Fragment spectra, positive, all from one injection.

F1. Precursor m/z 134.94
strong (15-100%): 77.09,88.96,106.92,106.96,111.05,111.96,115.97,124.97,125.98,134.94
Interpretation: Likely inorganic or metal-containing ion. It comes off at 12.4 min.

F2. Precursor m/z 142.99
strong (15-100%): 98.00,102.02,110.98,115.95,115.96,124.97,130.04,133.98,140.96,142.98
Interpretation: Likely inorganic or metal-containing ion. It comes off at 12.5 min.

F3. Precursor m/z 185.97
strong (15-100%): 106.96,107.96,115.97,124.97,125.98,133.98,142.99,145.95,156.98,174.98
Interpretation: Likely inorganic or metal-containing ion. It comes off at 12.7 min.

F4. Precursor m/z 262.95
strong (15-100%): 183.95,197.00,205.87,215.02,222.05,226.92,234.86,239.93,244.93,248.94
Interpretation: Likely inorganic or metal-containing ion. It comes off at 12.8 min.

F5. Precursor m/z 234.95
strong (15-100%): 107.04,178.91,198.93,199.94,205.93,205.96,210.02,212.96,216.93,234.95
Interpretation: Likely inorganic or metal-containing ion. It comes off at 13.2 min.

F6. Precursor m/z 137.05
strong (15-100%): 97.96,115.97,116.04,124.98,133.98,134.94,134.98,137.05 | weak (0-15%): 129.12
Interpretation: Ion formula probably C5H5N4O+. It comes off at 13.2 min.

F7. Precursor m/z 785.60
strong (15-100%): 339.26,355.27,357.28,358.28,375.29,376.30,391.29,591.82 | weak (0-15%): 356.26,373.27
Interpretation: Ion formula probably C48H81O8+. It comes off at 27.9 min.

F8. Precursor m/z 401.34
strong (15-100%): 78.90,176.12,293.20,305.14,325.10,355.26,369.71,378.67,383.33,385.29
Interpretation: Ion formula probably C27H45O2+. It comes off at 31.5 min.

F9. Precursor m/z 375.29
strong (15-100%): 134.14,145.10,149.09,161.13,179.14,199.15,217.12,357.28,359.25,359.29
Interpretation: Ion formula C24H39O3+; adduct and structure open. It comes off at 36.0 min.

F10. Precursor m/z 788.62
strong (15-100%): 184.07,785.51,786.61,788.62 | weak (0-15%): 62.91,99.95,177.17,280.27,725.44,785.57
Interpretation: Ion C44H87NO8P+, likely [M+H]+ of C44H86NO8P; structure open. It comes off at 39.7 min.

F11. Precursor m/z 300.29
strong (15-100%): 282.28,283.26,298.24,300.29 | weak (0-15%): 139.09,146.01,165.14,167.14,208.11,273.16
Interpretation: Ion formula probably C18H38NO2+. It comes off at 39.9 min.

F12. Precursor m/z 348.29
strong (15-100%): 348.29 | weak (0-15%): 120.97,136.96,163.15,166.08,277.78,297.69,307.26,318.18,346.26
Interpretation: Ion formula probably C20H39NNaO2+. This ion alone may not settle the call. It comes off at 40.5 min.

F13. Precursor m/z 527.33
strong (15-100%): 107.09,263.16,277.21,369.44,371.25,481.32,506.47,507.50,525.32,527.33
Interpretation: Ion formula probably C30H48NaO6+. It comes off at 40.9 min.

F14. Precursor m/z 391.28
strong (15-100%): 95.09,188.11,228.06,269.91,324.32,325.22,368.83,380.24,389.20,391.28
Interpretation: Ion formula probably C24H39O4+. It comes off at 42.0 min.

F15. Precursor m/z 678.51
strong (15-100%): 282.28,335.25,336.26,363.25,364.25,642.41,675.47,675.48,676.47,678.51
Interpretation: Ion formula probably C36H73NO8P+. It comes off at 42.3 min.

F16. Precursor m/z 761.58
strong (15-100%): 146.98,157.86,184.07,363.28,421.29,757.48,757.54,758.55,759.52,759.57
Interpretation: Ion formula probably C41H82N2O8P+. It comes off at 44.8 min.

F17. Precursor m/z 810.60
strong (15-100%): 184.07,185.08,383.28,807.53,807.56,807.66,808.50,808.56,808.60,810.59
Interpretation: Ion C46H85NO8P+, likely [M+H]+ of C46H84NO8P; structure open. It comes off at 46.2 min.

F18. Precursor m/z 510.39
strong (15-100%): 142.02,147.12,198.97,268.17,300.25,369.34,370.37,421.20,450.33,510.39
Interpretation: Ion formula probably C26H57NO6P+. It comes off at 46.7 min.

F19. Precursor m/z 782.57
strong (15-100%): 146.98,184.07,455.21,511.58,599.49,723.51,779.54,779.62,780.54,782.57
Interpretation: Ion formula probably C44H81NO8P+. It comes off at 46.8 min.

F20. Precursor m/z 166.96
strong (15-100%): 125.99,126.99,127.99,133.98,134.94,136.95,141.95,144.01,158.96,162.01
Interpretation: Likely inorganic or metal-containing ion. It comes off at 48.2 min.

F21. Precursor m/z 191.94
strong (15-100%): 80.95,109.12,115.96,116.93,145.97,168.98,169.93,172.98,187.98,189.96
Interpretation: Likely inorganic or metal-containing ion. It comes off at 48.8 min.

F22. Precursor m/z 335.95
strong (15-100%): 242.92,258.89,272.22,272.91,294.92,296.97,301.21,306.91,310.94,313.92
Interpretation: Likely inorganic or metal-containing ion. It comes off at 48.8 min.

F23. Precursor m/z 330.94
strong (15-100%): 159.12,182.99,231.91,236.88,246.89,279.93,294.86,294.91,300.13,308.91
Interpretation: Likely inorganic or metal-containing ion. It comes off at 48.9 min.

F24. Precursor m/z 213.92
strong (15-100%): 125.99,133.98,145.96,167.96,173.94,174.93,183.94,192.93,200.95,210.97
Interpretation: Likely inorganic or metal-containing ion. It comes off at 48.9 min.

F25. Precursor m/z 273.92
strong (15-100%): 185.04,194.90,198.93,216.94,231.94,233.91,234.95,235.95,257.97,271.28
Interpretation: Likely inorganic or metal-containing ion. It comes off at 49.5 min.

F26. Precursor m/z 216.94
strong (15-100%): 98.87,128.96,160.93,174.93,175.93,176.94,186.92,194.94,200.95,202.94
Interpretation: Likely inorganic or metal-containing ion. It comes off at 49.6 min.

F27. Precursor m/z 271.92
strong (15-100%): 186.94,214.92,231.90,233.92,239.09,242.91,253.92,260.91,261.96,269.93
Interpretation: Likely inorganic or metal-containing ion. It comes off at 49.7 min.

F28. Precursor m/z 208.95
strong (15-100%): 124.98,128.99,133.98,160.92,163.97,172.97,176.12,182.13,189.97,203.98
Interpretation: Likely inorganic or metal-containing ion. It comes off at 50.0 min.

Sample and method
Organism or sample type: Mus musculus
Instrument: maXis
Study design: Mass spectrometry of mouse samples from a maternal immune stimulation model of autism. Samples cover feces, intestine, cecum, brain and serum, plus plant feed and control runs.
This injection: material: feces
Dataset: Autism MIA mouse model 20140808
Accession: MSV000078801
